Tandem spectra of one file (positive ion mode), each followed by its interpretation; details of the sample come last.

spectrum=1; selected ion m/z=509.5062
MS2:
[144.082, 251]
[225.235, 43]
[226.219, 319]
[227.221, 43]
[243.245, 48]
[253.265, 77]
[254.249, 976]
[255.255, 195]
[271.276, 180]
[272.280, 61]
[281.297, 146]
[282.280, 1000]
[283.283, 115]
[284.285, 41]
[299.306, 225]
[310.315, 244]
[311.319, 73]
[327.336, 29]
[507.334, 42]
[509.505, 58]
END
[M+H]+ of C32H64N2O2; a weak lead is N-[2-(tetradecanoylamino)ethyl]hexadecanamide, CCCCCCCCCCCCCCCC(=O)NCCNC(=O)CCCCCCCCCCCCC or something close to it. Estimated probability 0.50. Observed at 670 s.
Peaks:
- 225.235 = C14H29N2+
- 226.219 = C14H28NO+
- 243.245 = C14H31N2O+
- 253.265 = C16H33N2+
- 254.249 = C16H32NO+
- 271.276 = C16H35N2O+
- 281.297 = C18H37N2+
- 282.280 = C18H36NO+
- 509.505 = C32H65N2O2+ precursor
Candidates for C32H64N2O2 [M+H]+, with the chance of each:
- N-[2-(tetradecanoylamino)ethyl]hexadecanamide, CCCCCCCCCCCCCCCC(=O)NCCNC(=O)CCCCCCCCCCCCC, p=0.50
- something else, p=0.50

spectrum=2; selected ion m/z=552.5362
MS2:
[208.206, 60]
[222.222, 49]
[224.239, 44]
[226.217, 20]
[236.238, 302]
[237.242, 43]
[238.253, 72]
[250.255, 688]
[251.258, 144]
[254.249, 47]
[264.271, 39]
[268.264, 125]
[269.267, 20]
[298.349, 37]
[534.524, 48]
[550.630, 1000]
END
Composition C35H70NO3+; not identified further. Observed at 698 s.

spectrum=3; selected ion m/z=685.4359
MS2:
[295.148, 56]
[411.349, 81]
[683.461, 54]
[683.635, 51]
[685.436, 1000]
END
Likely siloxane background ion. This scan alone may not settle the call. Estimated probability 0.93. Observed at 737 s.

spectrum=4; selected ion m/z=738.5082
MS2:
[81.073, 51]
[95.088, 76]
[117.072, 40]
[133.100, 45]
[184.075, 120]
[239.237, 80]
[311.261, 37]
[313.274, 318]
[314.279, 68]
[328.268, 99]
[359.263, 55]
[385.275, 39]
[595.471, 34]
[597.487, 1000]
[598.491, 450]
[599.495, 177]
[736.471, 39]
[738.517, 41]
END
Composition C41H73NO8P+; not identified further. Observed at 664 s.

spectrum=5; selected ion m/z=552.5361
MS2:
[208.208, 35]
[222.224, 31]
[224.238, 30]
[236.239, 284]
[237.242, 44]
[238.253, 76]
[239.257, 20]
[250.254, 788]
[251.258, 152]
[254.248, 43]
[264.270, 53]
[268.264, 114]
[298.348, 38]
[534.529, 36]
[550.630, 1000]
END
Composition C35H70NO3+; not identified further. Estimated probability 1.00. Observed at 696 s.
Peaks:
- 236.239 = C16H30N+
- 250.254 = C17H32N+
- 264.270 = C18H34N+
- 268.264 = C17H34NO+

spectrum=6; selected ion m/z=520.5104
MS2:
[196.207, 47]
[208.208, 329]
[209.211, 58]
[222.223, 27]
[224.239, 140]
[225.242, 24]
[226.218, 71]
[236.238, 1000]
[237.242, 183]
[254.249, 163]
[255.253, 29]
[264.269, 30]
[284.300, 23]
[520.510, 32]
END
Tentatively the lipid Cer 34:1;O2 (C34H67NO3, [M+H-H2O]+). Estimated probability 0.66. Observed at 683 s.
Peaks:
- 196.207 = C13H26N+
- 208.208 = C14H26N+
- 224.239 = C15H30N+
- 226.218 = C14H28NO+
- 236.238 = C16H30N+
- 254.249 = C16H32NO+
- 520.510 = C34H66NO2+ precursor

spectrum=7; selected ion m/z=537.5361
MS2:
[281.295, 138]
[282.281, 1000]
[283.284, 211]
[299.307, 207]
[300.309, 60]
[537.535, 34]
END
[M+H]+ of C34H68N2O2; a weak lead is N-[2-(hexadecanoylamino)ethyl]hexadecanamide, CCCCCCCCCCCCCCCC(=O)NCCNC(=O)CCCCCCCCCCCCCCC or something close to it. Estimated probability 0.68. Observed at 718 s.
Peaks:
- 282.281 = C18H36NO+
- 299.307 = C18H39N2O+
- 537.535 = C34H69N2O2+ precursor
Candidates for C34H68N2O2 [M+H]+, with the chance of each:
- N-[2-(hexadecanoylamino)ethyl]hexadecanamide, CCCCCCCCCCCCCCCC(=O)NCCNC(=O)CCCCCCCCCCCCCCC, p=0.68
- something else, p=0.32

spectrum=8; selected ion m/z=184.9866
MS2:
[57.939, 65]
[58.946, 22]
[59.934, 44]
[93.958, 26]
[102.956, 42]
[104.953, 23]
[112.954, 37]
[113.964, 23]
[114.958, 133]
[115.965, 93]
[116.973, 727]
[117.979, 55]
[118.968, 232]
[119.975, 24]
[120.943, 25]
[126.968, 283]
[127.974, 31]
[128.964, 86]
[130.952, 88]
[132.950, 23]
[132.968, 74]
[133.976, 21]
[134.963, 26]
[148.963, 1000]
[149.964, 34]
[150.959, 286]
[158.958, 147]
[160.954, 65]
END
Likely inorganic or metal-containing ion. Estimated probability 0.80. Observed at 794 s.

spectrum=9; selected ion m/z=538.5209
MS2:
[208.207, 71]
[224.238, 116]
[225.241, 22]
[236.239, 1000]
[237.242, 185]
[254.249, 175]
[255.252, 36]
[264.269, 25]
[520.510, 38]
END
Tentatively the lipid Cer 34:1;O2 (C34H67NO3, [M+H]+). Estimated probability 0.69. Observed at 681 s.
Peaks:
- 208.207 = C14H26N+
- 224.238 = C15H30N+
- 236.239 = C16H30N+
- 254.249 = C16H32NO+

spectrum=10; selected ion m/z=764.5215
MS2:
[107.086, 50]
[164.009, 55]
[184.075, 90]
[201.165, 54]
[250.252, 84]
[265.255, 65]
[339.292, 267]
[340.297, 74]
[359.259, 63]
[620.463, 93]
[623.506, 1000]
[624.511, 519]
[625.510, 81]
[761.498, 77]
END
Composition C43H75NO8P+; not identified further. Observed at 674 s.

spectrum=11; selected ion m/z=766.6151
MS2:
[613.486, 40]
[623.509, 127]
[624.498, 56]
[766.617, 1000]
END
Ion formula probably C43H85NNaO8+. This ion alone may not settle the call. Observed at 697 s.

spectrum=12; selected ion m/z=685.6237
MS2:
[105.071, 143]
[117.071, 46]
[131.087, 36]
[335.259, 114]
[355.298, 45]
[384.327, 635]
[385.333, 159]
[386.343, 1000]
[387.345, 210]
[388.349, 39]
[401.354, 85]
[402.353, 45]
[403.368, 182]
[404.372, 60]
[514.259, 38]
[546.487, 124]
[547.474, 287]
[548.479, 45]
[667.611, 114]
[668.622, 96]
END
Ion formula probably C44H81N2O3+. Estimated probability 0.59. Observed at 665 s.
Peaks:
- 105.071 = C8H9+
- 117.071 = C9H9+
- 335.259 = C21H35O3+
- 355.298 = C20H39N2O3+
- 384.327 = C26H42NO+
- 386.343 = C26H44NO+
- 401.354 = C26H45N2O+
Candidates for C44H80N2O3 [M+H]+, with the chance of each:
- CCCCCCCCCCCCCCCCCC(=O)NCc1cccc(CNC(=O)CCCCCCCCCCC(O)CCCCCC)c1, p=0.26
- something else, p=0.74

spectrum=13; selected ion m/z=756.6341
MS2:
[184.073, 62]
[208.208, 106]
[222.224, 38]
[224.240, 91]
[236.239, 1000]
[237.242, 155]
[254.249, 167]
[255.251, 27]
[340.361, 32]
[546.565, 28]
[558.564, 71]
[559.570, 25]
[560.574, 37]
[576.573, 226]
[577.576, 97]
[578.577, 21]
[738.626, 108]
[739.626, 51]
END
Likely the lipid HexCer 38:1;O2 (C44H85NO8, [M+H]+). Estimated probability 0.80. Observed at 701 s.
Peaks:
- 208.208 = C14H26N+
- 224.240 = C15H30N+
- 236.239 = C16H30N+
- 254.249 = C16H32NO+
- 558.564 = C38H72NO+ loss of C6H14O7
- 576.573 = C38H74NO2+ loss of C6H12O6
- 738.626 = C44H84NO7+ loss of H2O

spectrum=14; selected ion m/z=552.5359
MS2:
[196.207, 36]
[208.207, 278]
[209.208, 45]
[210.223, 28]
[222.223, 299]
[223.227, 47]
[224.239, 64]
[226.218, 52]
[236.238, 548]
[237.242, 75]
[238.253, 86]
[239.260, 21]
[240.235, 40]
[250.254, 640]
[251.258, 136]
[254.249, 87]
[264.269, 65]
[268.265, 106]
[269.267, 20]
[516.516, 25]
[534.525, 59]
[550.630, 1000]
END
Composition C35H70NO3+; not identified further. Estimated probability 0.94. Observed at 704 s.
Peaks:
- 208.207 = C14H26N+
- 222.223 = C15H28N+
- 224.239 = C15H30N+
- 226.218 = C14H28NO+
- 236.238 = C16H30N+
- 240.235 = C15H30NO+
- 250.254 = C17H32N+
- 254.249 = C16H32NO+
- 264.269 = C18H34N+
- 268.265 = C17H34NO+

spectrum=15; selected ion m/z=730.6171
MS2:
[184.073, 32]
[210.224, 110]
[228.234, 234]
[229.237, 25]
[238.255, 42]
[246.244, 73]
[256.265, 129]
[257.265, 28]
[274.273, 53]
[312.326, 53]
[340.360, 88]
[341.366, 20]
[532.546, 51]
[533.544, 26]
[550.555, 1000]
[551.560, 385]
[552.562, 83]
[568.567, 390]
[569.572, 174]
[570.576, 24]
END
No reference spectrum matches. No confident formula. Neutral losses: C6H10O5 to 568.567, C6H12O6 to 550.555. Observed at 673 s.

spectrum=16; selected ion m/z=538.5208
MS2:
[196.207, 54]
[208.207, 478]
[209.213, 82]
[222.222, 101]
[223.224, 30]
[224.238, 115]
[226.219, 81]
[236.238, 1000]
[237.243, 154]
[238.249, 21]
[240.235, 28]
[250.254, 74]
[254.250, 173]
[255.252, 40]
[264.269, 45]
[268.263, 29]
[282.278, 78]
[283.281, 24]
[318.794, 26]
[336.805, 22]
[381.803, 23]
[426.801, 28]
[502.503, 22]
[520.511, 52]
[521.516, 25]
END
Tentatively the lipid Cer 34:1;O2 (C34H67NO3, [M+H]+). This scan alone may not settle the call. Estimated probability 0.58. Observed at 678 s.
Peaks:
- 196.207 = C13H26N+
- 208.207 = C14H26N+
- 224.238 = C15H30N+
- 226.219 = C14H28NO+
- 236.238 = C16H30N+
- 250.254 = C17H32N+
- 254.250 = C16H32NO+
- 264.269 = C18H34N+
- 520.511 = C34H66NO2+ loss of H2O

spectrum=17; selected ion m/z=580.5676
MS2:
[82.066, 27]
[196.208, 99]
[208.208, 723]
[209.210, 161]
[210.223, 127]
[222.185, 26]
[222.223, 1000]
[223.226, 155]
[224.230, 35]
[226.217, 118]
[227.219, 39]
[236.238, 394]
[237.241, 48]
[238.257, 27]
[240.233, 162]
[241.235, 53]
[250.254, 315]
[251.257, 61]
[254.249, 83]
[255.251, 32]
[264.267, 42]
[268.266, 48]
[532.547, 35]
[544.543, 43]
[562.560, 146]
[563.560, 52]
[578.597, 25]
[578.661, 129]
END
Likely the lipid Cer 37:1;O2 (C37H73NO3, [M+H]+). Estimated probability 0.75. Observed at 754 s.
Peaks:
- 196.208 = C13H26N+
- 208.208 = C14H26N+
- 210.223 = C14H28N+
- 222.223 = C15H28N+
- 226.217 = C14H28NO+
- 236.238 = C16H30N+
- 240.233 = C15H30NO+
- 250.254 = C17H32N+
- 254.249 = C16H32NO+
- 268.266 = C17H34NO+
- 562.560 = C37H72NO2+ loss of H2O

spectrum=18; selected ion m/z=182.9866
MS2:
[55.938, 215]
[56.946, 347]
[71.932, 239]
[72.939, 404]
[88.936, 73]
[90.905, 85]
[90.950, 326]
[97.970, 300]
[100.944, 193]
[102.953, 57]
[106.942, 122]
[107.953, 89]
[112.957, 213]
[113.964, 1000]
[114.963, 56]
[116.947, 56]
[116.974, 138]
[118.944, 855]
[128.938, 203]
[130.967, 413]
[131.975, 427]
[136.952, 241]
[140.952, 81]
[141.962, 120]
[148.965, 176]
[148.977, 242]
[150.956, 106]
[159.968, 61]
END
Likely inorganic or metal-containing ion. Estimated probability 0.80. Observed at 807 s.

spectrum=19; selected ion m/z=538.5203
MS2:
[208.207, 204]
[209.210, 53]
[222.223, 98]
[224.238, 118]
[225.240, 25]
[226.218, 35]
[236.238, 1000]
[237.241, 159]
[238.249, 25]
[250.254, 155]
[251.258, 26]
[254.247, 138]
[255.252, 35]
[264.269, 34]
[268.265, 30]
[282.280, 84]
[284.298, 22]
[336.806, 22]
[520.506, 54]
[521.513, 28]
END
Tentatively the lipid Cer 34:1;O2 (C34H67NO3, [M+H]+). Estimated probability 0.66. Observed at 676 s.
Peaks:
- 208.207 = C14H26N+
- 222.223 = C15H28N+
- 236.238 = C16H30N+
- 250.254 = C17H32N+
- 282.280 = C18H36NO+

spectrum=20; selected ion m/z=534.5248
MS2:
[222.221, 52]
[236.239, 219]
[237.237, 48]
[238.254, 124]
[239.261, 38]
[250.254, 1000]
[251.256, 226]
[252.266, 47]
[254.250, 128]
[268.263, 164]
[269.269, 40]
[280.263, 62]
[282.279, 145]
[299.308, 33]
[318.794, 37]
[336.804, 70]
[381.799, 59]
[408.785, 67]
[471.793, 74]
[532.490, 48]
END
Tentatively the lipid Cer 35:1;O2 (C35H69NO3, [M+H-H2O]+). This scan alone may not settle the call. Estimated probability 0.61. Observed at 696 s.
Peaks:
- 236.239 = C16H30N+
- 238.254 = C16H32N+
- 250.254 = C17H32N+
- 254.250 = C16H32NO+

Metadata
Source given for the study: food metagenome
Instrument: maXis
Preparation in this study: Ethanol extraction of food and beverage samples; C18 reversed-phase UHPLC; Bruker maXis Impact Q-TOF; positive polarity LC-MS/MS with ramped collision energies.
Material: food and beverage
Extract: ethanol
Method: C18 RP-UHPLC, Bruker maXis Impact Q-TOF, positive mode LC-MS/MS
Title: Global Foodomics dataset 3500
Accession: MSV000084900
